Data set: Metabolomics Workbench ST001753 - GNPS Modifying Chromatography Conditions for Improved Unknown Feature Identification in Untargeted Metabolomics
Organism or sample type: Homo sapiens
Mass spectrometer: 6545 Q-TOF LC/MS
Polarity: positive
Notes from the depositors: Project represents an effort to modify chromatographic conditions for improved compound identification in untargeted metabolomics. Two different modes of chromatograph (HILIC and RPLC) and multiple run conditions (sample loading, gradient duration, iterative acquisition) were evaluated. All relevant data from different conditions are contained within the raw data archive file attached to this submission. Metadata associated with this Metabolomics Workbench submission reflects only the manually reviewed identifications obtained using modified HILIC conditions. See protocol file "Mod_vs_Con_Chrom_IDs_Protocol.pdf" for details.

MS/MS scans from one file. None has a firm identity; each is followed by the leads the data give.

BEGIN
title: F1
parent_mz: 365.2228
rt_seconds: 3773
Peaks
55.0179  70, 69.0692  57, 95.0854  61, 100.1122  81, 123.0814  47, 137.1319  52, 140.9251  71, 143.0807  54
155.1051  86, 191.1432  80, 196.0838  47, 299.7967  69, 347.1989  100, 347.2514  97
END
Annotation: Low-mass fragments fit 143.0807 C6H11N2O2+, 137.1319 C10H17+, 100.1122 C6H14N+, 95.0854 C7H11+, 69.0692 C5H9+, 55.0179 C3H3O+.

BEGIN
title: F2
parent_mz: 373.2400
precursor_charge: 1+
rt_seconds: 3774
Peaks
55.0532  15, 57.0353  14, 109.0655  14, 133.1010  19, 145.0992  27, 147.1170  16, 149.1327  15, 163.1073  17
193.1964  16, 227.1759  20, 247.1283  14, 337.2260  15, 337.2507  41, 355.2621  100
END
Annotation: Low-mass fragments fit 163.1073 C6H15N2O3+, 149.1327 C11H17+, 147.1170 C11H15+, 133.1010 C10H13+, 109.0655 C7H9O+.

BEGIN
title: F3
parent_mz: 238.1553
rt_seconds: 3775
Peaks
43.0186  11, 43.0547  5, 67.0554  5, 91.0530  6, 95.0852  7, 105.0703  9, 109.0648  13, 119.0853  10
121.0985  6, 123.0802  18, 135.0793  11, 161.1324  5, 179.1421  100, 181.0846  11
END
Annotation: Low-mass fragments fit 119.0853 C9H11+, 109.0648 C7H9O+, 105.0703 C8H9+, 95.0852 C7H11+, 43.0547 C3H7+, 43.0186 C2H3O+.

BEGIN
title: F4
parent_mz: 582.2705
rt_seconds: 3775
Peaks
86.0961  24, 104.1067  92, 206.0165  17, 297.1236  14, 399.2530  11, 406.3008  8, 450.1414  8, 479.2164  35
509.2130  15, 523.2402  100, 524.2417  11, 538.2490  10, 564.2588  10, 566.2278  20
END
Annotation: Tentative composition C33H36N5O5+.
Peak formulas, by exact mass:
m/z 564.2588 C33H34N5O4+ loss of H2O
m/z 479.2164 C25H29N5O5+•
m/z 399.2530 C26H31N4+
m/z 297.1236 C17H17N2O3+
m/z 104.1067 C5H14NO+
m/z 86.0961 C5H12N+

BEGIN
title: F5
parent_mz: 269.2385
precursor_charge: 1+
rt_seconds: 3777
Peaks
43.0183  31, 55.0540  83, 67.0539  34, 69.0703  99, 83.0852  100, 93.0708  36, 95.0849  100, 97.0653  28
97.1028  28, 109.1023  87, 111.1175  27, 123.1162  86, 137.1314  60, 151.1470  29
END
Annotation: Low-mass fragments fit 69.0703 C5H9+, 67.0539 C5H7+, 55.0540 C4H7+, 43.0183 C2H3O+.

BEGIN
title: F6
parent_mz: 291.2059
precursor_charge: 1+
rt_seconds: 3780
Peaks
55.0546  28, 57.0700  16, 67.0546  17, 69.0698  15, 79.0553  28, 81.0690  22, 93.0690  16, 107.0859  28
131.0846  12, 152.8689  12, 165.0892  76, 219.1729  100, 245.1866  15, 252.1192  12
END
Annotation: Tentative composition C17H27N2O2+. This scan alone may not settle the call.
Peak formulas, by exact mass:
m/z 219.1729 C15H23O+ loss of C2H4N2O
m/z 131.0846 C10H11+
m/z 107.0859 C8H11+
m/z 93.0690 C7H9+
m/z 81.0690 C6H9+
m/z 69.0698 C5H9+
m/z 67.0546 C5H7+
m/z 57.0700 C4H9+
m/z 55.0546 C4H7+

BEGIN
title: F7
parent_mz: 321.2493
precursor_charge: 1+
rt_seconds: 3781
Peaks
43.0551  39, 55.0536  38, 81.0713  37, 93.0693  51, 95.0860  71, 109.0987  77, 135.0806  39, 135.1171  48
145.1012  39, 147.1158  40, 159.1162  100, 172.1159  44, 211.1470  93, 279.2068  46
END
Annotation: Low-mass fragments fit 95.0860 C7H11+, 93.0693 C7H9+, 55.0536 C4H7+.

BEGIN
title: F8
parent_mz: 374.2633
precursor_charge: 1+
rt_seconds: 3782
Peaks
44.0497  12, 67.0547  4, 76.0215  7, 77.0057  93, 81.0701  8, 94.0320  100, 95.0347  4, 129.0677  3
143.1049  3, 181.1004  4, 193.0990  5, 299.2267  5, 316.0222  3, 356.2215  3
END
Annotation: Low-mass fragments fit 81.0701 C6H9+, 44.0497 C2H6N+.

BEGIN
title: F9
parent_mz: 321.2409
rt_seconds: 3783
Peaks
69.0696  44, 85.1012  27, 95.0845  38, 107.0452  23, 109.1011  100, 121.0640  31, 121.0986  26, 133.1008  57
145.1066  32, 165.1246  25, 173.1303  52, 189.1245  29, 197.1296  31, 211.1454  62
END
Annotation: Ion formula C20H33O3+; adduct and structure open.

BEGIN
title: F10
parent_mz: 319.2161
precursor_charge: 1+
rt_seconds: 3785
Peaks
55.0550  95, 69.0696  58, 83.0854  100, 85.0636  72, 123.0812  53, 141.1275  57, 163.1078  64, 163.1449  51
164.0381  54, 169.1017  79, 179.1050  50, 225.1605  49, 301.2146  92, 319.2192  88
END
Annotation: Low-mass fragments fit 169.1017 C13H13+, 141.1275 C9H17O+, 83.0854 C6H11+, 69.0696 C5H9+, 55.0550 C4H7+.

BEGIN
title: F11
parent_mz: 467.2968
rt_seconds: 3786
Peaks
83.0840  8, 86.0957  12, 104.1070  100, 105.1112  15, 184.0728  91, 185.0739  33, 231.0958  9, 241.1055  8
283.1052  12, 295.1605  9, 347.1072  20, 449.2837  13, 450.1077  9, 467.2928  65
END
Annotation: Low-mass fragments fit 104.1070 C5H14NO+, 86.0957 C5H12N+. Commonly read as 104.1070 (choline), though other structures fit.

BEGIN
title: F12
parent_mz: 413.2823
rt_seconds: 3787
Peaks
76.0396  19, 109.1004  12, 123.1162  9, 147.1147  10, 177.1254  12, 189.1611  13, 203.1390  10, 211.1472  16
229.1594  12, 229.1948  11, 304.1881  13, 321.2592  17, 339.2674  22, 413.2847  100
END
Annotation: Low-mass fragments fit 123.1162 C9H15+, 109.1004 C8H13+, 76.0396 C2H6NO2+.

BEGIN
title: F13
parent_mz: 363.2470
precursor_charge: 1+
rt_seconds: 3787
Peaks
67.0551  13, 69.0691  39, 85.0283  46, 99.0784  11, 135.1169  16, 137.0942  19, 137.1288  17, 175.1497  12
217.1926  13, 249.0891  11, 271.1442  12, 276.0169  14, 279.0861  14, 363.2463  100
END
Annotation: Low-mass fragments fit 135.1169 C10H15+, 85.0283 C4H5O2+, 69.0691 C5H9+.

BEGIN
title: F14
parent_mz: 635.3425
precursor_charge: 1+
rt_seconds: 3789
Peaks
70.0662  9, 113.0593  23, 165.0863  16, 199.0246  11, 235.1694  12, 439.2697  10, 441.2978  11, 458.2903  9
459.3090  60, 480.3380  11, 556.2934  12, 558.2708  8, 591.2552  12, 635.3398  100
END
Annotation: Ranked ion formulas (unconfirmed): C35H47N4O7+ 0.12.

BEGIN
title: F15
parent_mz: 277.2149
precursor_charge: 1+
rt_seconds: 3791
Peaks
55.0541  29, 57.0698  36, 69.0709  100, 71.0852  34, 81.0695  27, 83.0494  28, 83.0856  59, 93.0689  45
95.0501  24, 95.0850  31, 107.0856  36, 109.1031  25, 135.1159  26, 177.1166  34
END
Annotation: Ion formula C18H29O2+; adduct and structure open.
Peak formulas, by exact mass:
m/z 135.1159 C10H15+
m/z 107.0856 C8H11+
m/z 95.0850 C7H11+
m/z 93.0689 C7H9+
m/z 83.0856 C6H11+
m/z 83.0494 C5H7O+
m/z 81.0695 C6H9+
m/z 71.0852 C5H11+
m/z 57.0698 C4H9+
m/z 55.0541 C4H7+
